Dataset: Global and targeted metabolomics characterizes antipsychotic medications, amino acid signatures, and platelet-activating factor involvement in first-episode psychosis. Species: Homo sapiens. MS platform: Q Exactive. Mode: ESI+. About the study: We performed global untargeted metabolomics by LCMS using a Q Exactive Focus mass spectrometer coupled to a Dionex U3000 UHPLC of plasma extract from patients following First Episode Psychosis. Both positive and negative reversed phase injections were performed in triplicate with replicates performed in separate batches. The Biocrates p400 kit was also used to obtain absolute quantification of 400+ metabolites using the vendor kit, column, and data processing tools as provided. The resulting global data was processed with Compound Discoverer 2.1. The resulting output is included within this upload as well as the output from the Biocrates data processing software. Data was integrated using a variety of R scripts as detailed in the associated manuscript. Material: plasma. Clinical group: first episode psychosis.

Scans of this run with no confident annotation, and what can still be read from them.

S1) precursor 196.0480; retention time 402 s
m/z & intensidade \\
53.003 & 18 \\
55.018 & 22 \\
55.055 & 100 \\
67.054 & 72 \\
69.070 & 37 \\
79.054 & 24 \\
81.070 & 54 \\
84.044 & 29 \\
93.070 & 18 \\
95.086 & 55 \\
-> Fragments with one fitting formula: 84.044 C4H6NO+, 55.018 C3H3O+. Often a marker: 84.044 (glutamate or glutamine fragment); isomers are possible.

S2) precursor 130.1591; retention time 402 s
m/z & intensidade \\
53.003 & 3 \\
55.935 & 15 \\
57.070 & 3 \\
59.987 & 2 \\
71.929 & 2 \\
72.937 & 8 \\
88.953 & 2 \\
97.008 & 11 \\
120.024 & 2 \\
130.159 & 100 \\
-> Tentative composition C8H20N+. This scan alone may not settle the call.

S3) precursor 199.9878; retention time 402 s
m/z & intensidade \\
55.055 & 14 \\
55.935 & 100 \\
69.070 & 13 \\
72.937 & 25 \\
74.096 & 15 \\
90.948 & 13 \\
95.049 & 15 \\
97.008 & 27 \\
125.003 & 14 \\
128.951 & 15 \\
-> Reads as iron adduct ion (FeC5H8N2O3+). (p = 0.50)

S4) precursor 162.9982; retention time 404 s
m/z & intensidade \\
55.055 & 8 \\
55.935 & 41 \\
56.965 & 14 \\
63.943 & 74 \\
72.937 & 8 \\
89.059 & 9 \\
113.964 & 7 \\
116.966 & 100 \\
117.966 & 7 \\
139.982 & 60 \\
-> Likely inorganic or metal-containing ion. (p = 0.80)

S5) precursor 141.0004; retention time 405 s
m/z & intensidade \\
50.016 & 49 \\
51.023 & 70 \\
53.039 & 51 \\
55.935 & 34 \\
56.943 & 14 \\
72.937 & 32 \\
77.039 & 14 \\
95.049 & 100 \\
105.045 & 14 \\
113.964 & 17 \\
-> The ion is C6H5O2S+. Some main peaks are unassigned, so the spectrum may be mixed.

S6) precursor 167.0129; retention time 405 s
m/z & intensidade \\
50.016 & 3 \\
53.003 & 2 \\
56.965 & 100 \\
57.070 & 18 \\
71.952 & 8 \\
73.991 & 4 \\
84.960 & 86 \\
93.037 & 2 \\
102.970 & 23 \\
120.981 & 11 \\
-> Likely inorganic or metal-containing ion. (p = 0.80)

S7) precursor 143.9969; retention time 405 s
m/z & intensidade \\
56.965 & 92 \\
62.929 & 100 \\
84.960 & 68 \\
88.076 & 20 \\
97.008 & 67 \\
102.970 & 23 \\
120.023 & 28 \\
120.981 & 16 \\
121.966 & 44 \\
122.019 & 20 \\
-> Likely inorganic or metal-containing ion. This scan alone may not settle the call. (p = 0.78)

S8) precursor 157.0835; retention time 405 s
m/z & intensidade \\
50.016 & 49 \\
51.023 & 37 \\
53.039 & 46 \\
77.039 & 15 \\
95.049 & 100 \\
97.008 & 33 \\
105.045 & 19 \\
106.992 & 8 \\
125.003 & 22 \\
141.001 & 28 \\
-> Tentative composition C6H14NaO3+. This spectrum alone may not be enough to confirm it.

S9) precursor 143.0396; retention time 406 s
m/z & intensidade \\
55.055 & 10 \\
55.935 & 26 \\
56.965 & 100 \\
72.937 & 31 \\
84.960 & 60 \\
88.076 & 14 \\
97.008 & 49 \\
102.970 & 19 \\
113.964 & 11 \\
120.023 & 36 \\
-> Unassigned.

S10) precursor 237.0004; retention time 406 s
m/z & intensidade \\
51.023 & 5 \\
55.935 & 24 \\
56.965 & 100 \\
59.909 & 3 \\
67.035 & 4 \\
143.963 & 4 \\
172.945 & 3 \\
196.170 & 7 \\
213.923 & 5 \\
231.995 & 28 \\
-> Likely inorganic or metal-containing ion. (p = 0.80)

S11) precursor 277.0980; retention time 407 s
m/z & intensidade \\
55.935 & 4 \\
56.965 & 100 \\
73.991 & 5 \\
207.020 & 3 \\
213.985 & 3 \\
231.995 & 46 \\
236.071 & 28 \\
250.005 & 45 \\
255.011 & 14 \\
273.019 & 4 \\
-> Reads as calcium adduct ion (CaC14H18N2Na+). (p = 0.79)

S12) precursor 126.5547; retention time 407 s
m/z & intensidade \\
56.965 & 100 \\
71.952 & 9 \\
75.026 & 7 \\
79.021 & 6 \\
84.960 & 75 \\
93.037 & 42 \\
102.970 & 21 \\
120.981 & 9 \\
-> Likely inorganic or metal-containing ion. (p = 0.80)

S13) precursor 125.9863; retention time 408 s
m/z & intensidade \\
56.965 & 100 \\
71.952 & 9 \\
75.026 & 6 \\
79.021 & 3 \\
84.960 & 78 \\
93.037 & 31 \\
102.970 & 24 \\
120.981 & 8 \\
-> Likely inorganic or metal-containing ion. (p = 0.80)

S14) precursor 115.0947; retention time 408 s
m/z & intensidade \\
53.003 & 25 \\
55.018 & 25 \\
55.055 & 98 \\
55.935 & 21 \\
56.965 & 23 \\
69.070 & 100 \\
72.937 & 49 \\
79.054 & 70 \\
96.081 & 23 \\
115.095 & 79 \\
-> [M+H]+ of C6H11NO; best candidate, uncertain: Caprolactam, OC1=NCCCCC1. What was isolated is the M+1 isotope of that ion. (p = 0.67)

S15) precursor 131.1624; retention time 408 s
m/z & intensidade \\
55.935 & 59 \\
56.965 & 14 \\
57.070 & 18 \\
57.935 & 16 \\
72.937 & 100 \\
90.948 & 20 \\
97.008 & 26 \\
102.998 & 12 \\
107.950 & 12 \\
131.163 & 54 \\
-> Tentative composition C8H20N+. What was isolated is the M+1 isotope of that ion.

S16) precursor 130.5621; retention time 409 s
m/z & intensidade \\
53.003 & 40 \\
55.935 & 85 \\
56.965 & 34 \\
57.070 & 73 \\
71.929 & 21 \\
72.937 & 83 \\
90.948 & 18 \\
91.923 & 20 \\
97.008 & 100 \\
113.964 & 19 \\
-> Likely inorganic or metal-containing ion. (p = 0.80)

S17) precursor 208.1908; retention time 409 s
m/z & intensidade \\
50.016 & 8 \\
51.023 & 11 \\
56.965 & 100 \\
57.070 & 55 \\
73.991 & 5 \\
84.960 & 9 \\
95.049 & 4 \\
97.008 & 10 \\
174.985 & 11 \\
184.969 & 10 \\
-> Unknown.

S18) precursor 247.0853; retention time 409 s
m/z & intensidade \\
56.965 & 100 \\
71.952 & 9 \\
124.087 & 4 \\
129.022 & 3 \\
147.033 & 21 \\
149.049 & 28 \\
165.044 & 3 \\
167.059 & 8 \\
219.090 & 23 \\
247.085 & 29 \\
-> Reads as calcium adduct ion (CaC9H19O5+). (p = 0.93)

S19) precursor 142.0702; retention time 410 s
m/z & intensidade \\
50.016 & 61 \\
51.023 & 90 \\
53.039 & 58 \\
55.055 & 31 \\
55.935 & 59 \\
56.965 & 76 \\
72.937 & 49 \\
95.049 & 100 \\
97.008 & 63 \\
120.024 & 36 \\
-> Fragments with one fitting formula: 55.055 C4H7+, 53.039 C4H5+, 51.023 C4H3+.

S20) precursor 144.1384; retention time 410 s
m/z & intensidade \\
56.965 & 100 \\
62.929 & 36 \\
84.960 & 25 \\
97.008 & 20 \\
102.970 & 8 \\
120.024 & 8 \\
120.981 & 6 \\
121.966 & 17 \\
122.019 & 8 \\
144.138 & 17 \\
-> The ion is C8H18NO+. Some main peaks are unassigned, so the spectrum may be mixed.

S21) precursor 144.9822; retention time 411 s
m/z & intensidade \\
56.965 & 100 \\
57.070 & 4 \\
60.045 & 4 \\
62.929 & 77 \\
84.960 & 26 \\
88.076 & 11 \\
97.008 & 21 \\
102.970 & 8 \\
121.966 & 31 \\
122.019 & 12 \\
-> Likely inorganic or metal-containing ion. (p = 0.80)

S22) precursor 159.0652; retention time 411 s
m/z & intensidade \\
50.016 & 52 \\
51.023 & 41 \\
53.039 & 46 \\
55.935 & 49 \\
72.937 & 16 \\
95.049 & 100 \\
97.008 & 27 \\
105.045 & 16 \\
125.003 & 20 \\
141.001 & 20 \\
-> C7H11O4+; most likely C7H10O4 as [M+H]+. No structure assigned. (p = 0.90).
Peaks: 95.049 C6H7O+ (CH2O2 + H2O lost) | 53.039 C4H5+ | 51.023 C4H3+ | 50.016 C4H2+•

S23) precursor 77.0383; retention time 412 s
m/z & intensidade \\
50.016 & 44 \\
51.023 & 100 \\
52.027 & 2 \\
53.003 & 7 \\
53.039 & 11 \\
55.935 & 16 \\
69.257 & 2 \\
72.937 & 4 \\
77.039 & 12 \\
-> Tentative composition C6H5+. (p = 0.67).
Possible structures for C6H6O [M+H-H2O]+ (probability): Phenol, Oc1ccccc1 0.40 | something else 0.60
Peaks: 77.039 C6H5+ (precursor) | 51.023 C4H3+ (C2H2 lost) | 50.016 C4H2+•

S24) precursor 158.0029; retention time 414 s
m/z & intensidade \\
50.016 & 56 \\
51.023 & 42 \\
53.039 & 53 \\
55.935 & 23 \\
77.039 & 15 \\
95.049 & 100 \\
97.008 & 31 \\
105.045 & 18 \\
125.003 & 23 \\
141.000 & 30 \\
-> No confident match or formula.

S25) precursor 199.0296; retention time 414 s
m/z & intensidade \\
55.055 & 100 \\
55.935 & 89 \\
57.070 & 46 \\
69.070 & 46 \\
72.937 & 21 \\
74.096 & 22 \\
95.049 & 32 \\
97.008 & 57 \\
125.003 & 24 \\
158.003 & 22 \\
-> No annotation.

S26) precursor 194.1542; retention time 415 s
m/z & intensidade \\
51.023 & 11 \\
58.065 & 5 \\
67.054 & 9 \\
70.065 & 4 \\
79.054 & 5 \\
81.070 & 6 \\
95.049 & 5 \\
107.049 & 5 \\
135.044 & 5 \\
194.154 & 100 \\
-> Tentative composition C12H20NO+. (p = 0.83).
Possible structures for C12H19NO [M+H]+ (probability): 1-aminododeca-2,6,8,10-tetraen-5-ol, CC=CC=CC=CC(O)CC=CCN 0.13 | 3-[(6,6-dimethyl-2-bicyclo[3.1.1]hept-2-enyl)oxy]azetidine, CC1(C)C2CC=C(OC3CNC3)C1C2 0.04 | something else 0.83
Peaks: 194.154 C12H20NO+ (precursor) | 107.049 C7H7O+ (C5H13N lost) | 95.049 C6H7O+ (C6H13N lost) | 81.070 C6H9+ | 79.054 C6H7+ | 70.065 C4H8N+ | 67.054 C5H7+ | 58.065 C3H8N+ | 51.023 C4H3+

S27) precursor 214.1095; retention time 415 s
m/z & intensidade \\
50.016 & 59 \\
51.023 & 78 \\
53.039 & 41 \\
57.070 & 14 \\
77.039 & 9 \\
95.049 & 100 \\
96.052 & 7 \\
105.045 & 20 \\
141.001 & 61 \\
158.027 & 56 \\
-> Fragments with one fitting formula: 105.045 C6H5N2+, 77.039 C6H5+, 57.070 C4H9+, 53.039 C4H5+, 51.023 C4H3+.

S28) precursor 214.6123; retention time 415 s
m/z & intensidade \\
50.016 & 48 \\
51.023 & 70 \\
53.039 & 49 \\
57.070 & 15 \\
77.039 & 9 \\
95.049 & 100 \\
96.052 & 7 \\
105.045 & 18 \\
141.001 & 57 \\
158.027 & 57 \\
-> Unknown.

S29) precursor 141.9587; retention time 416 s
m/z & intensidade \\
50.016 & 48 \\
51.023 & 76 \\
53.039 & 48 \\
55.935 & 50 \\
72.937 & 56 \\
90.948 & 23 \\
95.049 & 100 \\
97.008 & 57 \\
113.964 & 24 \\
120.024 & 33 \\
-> Reads as iron adduct ion (FeC3H4NO2+). (p = 0.97)

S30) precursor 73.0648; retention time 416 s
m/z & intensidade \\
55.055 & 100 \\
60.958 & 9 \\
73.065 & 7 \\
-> C4H9O+; most likely C4H8O as [M+H]+. No structure assigned. (p = 0.95).
Possible structures for C4H8O [M+H]+ (probability): Tetrahydrofuran, C1CCOC1 0.34 | Butanone, CCC(C)=O 0.08 | 2-methylpropanal, CC(C)C=O 0.06 | Cyclobutanol, OC1CCC1 0.03 | something else 0.49
Peaks: 73.065 C4H9O+ (precursor) | 55.055 C4H7+ (H2O lost)
